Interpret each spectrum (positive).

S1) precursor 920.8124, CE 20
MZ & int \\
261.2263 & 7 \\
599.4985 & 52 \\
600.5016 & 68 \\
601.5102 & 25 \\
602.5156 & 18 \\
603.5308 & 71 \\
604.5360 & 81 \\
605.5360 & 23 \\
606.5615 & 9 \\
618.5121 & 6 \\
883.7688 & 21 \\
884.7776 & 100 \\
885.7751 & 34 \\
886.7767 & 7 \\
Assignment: The ion is C57H108NO7+. Class: Glycerolipids. The selected precursor is its M+2 isotope peak. Confidence 0.93. It comes off at 7.5 min.

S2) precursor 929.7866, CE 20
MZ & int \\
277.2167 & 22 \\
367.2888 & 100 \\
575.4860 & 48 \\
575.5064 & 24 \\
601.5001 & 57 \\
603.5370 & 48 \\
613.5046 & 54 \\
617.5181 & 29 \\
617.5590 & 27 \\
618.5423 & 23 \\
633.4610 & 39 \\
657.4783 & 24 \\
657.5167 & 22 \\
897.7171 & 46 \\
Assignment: Ion formula probably C57H105N2O7+. This ion alone may not settle the call. Confidence 0.70. It comes off at 7.4 min.
Peak assignments: 277.2167 C18H29O2+; 367.2888 C25H37NO+•; 575.4860 C33H67O7+; 575.5064 C37H67O4+; 601.5001 C35H69O7+; 603.5370 C39H71O4+; 613.5046 C36H69O7+; 617.5181 C39H69O5+; 633.4610 C37H63NO7+•; 657.5167 C40H69N2O5+

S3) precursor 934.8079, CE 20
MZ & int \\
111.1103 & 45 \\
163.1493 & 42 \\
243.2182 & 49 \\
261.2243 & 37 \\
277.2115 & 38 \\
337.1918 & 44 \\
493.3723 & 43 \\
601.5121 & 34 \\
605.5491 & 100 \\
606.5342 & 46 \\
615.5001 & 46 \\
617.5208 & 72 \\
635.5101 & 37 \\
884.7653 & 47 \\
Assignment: Ion formula probably C57H108NO8+. This scan alone may not settle the call. Confidence 0.72. It comes off at 7.5 min.
Peak assignments: 163.1493 C12H19+; 493.3723 C26H53O8+; 605.5491 C39H73O4+; 606.5342 C34H72NO7+; 635.5101 C38H69NO6+•; 884.7653 C56H102NO6+ loss of CH6O2

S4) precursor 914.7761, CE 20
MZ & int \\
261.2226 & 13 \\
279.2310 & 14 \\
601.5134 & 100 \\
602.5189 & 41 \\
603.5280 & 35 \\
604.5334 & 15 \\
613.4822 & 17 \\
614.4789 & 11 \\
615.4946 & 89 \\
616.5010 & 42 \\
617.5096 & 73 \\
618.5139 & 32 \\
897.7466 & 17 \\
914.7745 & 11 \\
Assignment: The ion is C57H104NO7+. Class: Glycerolipids. Confidence 1.00. It comes off at 7.5 min.
Peak assignments: 261.2226 C18H29O+; 279.2310 C18H31O2+; 613.4822 C39H65O5+; 614.4789 C38H64NO5+; 615.4946 C39H67O5+; 617.5096 C39H69O5+; 914.7745 C57H104NO7+ precursor

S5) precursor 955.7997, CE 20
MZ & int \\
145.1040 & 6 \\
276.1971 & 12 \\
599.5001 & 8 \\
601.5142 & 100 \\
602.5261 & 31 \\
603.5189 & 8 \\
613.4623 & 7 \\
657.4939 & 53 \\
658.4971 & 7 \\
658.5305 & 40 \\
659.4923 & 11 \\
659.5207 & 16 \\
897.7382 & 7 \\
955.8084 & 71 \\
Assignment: Ion formula probably C59H107N2O7+. This ion alone may not settle the call. Confidence 0.86. It comes off at 7.5 min.
Peak assignments: 276.1971 C17H26NO2+; 601.5142 C34H69N2O6+; 613.4623 C37H61N2O5+; 657.4939 C40H67NO6+•; 658.5305 C40H70N2O5+•; 659.4923 C40H67O7+; 659.5207 C41H71O6+; 955.8084 C59H107N2O7+ precursor

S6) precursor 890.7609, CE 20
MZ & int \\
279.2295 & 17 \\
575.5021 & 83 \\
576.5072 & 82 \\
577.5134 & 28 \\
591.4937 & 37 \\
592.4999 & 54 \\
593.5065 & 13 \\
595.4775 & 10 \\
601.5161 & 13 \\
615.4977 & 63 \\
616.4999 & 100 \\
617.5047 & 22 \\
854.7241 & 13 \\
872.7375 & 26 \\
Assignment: Ion formula probably C55H102NO7+. The selected precursor is its M+2 isotope peak. Confidence 0.57. It comes off at 7.5 min.

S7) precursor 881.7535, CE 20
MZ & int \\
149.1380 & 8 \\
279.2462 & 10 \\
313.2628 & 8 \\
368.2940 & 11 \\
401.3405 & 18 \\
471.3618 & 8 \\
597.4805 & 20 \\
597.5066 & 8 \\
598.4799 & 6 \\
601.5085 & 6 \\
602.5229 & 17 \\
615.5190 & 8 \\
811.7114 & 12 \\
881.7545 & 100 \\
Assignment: Ion formula probably C57H101O6+. This scan alone may not settle the call. It comes off at 7.4 min.

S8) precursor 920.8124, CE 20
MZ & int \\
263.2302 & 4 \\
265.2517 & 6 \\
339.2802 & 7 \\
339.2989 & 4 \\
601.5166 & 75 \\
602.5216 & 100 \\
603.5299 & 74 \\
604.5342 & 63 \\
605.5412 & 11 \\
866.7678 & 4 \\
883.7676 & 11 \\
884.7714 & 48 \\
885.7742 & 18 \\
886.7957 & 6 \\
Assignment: Ion formula probably C57H108NO7+. The selected precursor is its M+2 isotope peak. Confidence 0.80. It comes off at 7.4 min.

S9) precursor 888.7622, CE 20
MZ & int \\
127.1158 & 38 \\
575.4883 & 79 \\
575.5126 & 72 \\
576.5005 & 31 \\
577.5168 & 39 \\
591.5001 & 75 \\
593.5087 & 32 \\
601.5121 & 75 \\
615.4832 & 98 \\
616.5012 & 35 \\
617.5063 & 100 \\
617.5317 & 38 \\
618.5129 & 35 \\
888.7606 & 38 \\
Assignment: Ion formula probably C55H102NO7+. Confidence 0.53. It comes off at 7.5 min.
Peak assignments: 575.4883 C33H67O7+; 576.5005 C36H66NO4+; 577.5168 C37H69O4+; 591.5001 C37H67O5+; 615.4832 C38H65NO5+•; 617.5317 C36H73O7+; 618.5129 C38H68NO5+; 888.7606 C55H102NO7+ precursor

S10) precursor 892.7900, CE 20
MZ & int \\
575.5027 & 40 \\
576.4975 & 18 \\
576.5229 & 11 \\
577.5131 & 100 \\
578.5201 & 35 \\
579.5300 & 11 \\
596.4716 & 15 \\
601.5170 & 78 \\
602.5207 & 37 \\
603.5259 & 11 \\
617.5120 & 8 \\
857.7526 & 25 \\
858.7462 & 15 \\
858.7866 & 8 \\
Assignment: Ion formula probably C55H106NO7+. This scan alone may not settle the call. Some main peaks are unassigned, so the spectrum may be mixed. It comes off at 7.4 min.

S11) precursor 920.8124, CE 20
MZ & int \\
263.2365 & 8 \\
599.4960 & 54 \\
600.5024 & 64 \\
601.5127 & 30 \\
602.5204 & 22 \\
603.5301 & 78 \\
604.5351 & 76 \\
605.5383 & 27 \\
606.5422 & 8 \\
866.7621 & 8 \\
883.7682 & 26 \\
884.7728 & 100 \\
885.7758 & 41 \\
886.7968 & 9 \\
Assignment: Ion formula probably C57H108NO7+. The selected precursor is its M+2 isotope peak. Confidence 0.79. It comes off at 7.5 min.

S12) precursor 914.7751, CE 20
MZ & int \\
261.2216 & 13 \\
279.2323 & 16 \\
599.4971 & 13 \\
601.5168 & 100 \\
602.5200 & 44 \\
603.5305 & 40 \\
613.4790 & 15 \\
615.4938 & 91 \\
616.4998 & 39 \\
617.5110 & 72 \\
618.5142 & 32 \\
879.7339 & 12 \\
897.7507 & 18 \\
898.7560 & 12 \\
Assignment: Ion formula probably C57H104NO7+. It comes off at 7.5 min.
Peak assignments: 261.2216 C18H29O+; 279.2323 C18H31O2+; 601.5168 C39H69O4+; 603.5305 C39H71O4+; 613.4790 C39H65O5+; 615.4938 C39H67O5+; 617.5110 C39H69O5+; 897.7507 C57H101O7+ loss of NH3; 898.7560 C56H100NO7+ loss of CH4

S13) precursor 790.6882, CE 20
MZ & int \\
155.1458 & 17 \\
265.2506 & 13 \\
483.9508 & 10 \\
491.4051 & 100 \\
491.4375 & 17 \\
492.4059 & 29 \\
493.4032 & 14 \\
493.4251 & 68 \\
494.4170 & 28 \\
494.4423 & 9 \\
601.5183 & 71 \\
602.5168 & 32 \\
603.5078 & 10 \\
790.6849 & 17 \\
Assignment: The ion is C49H92NO6+. Confidence 0.96. It comes off at 7.6 min.
Peak assignments: 265.2506 C18H33O+; 493.4251 C31H57O4+; 494.4170 C30H56NO4+; 601.5183 C39H69O4+ loss of C10H23NO2; 602.5168 C38H68NO4+ loss of C11H24O2; 790.6849 C49H92NO6+ precursor

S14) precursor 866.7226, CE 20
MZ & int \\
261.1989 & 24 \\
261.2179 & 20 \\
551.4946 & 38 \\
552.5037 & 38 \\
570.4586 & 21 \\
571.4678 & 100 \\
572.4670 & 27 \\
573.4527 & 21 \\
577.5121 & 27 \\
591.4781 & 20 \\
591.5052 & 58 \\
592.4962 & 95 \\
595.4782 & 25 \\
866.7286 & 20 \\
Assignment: Ion formula probably C55H96NO6+. Confidence 0.88. It comes off at 7.6 min.
Peak assignments: 571.4678 C37H63O4+; 572.4670 C36H62NO4+; 573.4527 C36H61O5+; 591.4781 C40H63O3+; 591.5052 C40H65NO2+•; 592.4962 C36H66NO5+; 595.4782 C35H65NO6+•; 866.7286 C55H96NO6+ precursor

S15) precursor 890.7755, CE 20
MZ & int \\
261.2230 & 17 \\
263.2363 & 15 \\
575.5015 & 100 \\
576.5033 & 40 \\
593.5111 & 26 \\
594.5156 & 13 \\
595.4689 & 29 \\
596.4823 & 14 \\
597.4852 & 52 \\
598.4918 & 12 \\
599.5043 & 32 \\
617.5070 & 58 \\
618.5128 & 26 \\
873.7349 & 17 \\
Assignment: The ion is C55H104NO7+. This scan alone may not settle the call. It comes off at 7.6 min.

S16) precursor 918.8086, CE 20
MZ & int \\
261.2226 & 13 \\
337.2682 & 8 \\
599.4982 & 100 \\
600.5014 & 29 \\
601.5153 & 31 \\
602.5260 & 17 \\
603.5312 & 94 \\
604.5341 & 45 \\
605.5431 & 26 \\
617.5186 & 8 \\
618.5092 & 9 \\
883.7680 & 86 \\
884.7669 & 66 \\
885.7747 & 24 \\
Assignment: The ion is C57H108NO7+. Class: Glycerolipids. Confidence 0.98. It comes off at 7.5 min.
Peak assignments: 261.2226 C18H29O+; 601.5153 C39H69O4+; 602.5260 C39H70O4+•; 603.5312 C39H71O4+; 617.5186 C39H69O5+; 618.5092 C38H68NO5+; 884.7669 C56H102NO6+ loss of CH6O

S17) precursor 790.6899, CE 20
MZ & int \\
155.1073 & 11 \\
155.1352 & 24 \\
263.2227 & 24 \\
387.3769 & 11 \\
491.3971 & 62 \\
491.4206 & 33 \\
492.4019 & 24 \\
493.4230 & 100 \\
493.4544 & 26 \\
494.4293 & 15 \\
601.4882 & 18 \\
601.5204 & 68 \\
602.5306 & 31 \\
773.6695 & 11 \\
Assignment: Ion formula probably C49H92NO6+. Confidence 0.86. It comes off at 7.6 min.
Peak assignments: 155.1073 C9H15O2+; 263.2227 C14H31O4+; 491.3971 C30H53NO4+•; 493.4230 C31H57O4+; 601.5204 C39H69O4+ loss of C10H23NO2; 602.5306 C39H70O4+•; 773.6695 C49H89O6+ loss of NH3

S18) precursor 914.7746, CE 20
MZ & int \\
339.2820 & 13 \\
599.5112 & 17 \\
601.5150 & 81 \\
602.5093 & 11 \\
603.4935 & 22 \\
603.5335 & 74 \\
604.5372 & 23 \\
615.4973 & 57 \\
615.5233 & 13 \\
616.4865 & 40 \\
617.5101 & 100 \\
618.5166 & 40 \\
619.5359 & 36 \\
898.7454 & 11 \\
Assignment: Ion formula probably C57H104NO7+. Class: Glycerolipids. Confidence 0.80. It comes off at 7.6 min.
Peak assignments: 601.5150 C39H69O4+; 603.5335 C39H71O4+; 615.4973 C39H67O5+; 617.5101 C39H69O5+; 898.7454 C56H100NO7+ loss of CH4

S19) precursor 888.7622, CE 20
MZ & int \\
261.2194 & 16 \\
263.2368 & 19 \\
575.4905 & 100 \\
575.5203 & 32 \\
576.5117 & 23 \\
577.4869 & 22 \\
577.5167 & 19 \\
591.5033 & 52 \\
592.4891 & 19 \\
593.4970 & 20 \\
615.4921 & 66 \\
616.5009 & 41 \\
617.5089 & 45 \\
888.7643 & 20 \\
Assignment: The ion is C55H102NO7+. This scan alone may not settle the call. Confidence 0.95. It comes off at 7.5 min.
Peak assignments: 261.2194 C18H29O+; 263.2368 C18H31O+; 575.4905 C33H67O7+; 575.5203 C34H71O6+; 576.5117 C37H68O4+•; 577.4869 C36H65O5+; 577.5167 C37H69O4+; 592.4891 C36H66NO5+; 593.4970 C36H67NO5+•; 888.7643 C55H102NO7+ precursor

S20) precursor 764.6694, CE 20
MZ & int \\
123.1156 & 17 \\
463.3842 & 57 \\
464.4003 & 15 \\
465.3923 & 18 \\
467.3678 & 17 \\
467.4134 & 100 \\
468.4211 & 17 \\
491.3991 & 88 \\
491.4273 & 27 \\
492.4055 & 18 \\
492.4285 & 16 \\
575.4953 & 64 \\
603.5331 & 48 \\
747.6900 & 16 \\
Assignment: Ion formula probably C47H90NO6+. Confidence 0.74. It comes off at 7.6 min.
Peak assignments: 465.3923 C29H53O4+; 491.3991 C30H53NO4+•; 491.4273 C28H59O6+; 492.4055 C30H54NO4+; 492.4285 C27H58NO6+; 575.4953 C36H65NO4+•; 603.5331 C39H71O4+ loss of C8H19NO2

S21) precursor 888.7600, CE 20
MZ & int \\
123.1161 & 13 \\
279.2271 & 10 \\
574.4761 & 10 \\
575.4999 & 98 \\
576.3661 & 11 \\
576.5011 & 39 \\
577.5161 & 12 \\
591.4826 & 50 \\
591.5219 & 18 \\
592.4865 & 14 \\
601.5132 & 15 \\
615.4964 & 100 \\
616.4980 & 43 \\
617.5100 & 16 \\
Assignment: Ion formula probably C55H102NO7+. Confidence 0.84. It comes off at 7.5 min.
Peak assignments: 123.1161 C9H15+; 575.4999 C37H67O4+; 577.5161 C37H69O4+; 591.4826 C36H65NO5+•; 591.5219 C34H71O7+; 615.4964 C39H67O5+; 617.5100 C39H69O5+

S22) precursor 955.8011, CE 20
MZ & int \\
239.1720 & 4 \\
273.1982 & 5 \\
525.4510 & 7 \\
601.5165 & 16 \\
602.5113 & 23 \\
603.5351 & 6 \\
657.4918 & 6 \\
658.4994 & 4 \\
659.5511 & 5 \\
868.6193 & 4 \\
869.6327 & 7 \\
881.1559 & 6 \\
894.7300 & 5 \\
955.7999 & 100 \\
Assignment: Ion formula probably C59H107N2O7+. This ion alone may not settle the call. Confidence 0.85. It comes off at 7.5 min.
Peak assignments: 273.1982 C17H25N2O+; 657.4918 C40H67NO6+•; 658.4994 C40H68NO6+; 659.5511 C41H73NO5+•; 894.7300 C57H98O7+•; 955.7999 C59H107N2O7+ precursor

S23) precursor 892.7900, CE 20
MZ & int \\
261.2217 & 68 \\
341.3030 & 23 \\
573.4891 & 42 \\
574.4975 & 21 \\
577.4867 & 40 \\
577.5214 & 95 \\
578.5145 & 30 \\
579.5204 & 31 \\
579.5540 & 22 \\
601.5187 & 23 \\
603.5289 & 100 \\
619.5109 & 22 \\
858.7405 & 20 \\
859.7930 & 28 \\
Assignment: Ion formula probably C55H106NO7+. This scan alone may not settle the call. It comes off at 7.6 min.

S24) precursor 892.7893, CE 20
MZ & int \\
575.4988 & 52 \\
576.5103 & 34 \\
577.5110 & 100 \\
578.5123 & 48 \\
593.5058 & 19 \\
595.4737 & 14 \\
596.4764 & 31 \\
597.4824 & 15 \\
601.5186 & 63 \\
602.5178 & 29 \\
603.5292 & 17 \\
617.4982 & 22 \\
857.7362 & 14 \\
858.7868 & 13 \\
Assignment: Ion formula probably C55H106NO7+. It comes off at 7.4 min.

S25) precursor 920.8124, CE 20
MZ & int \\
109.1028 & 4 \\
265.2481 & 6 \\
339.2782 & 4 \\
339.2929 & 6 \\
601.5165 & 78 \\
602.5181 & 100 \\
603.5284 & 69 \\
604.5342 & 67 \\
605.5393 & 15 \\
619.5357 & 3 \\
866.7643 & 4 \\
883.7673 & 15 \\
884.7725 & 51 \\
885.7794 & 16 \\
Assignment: Ion formula probably C57H108NO7+. The selected precursor is its M+2 isotope peak. Confidence 0.79. It comes off at 7.4 min.

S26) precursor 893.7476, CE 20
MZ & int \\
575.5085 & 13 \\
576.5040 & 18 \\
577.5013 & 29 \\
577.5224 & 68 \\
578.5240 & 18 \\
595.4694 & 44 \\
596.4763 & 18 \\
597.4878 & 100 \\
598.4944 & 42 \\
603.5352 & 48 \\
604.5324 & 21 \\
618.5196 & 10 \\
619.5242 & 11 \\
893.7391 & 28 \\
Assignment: Ion formula probably C58H99O6+. It comes off at 7.6 min.

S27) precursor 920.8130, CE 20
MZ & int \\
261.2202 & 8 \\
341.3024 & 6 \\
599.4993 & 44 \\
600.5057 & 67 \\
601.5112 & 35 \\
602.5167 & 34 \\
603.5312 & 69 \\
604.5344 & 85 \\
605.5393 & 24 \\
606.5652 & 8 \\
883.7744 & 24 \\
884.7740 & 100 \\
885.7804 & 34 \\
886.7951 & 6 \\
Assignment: Ion formula probably C57H108NO7+. The selected precursor is its M+2 isotope peak. Confidence 0.80. It comes off at 7.5 min.

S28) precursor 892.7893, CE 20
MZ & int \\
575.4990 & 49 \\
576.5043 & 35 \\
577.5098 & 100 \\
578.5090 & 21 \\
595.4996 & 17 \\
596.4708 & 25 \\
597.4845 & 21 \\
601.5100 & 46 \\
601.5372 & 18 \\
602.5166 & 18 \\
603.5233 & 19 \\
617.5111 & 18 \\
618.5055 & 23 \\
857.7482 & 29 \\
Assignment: Ion formula probably C55H106NO7+. This scan alone may not settle the call. It comes off at 7.4 min.

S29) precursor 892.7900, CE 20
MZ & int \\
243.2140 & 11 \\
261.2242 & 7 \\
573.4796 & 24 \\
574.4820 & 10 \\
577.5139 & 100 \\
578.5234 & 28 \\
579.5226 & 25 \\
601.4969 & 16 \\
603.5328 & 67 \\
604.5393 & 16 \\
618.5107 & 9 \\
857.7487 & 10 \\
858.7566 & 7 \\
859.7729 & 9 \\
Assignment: Ion formula probably C55H104NO7+. The selected precursor is its M+2 isotope peak. Confidence 0.80. It comes off at 7.6 min.

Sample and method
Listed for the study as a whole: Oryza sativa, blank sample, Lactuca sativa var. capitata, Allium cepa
MS platform: Waters Xevo G2 Q-Tof
Sample: organism: Cucurbita maxima; tissue: seed
Data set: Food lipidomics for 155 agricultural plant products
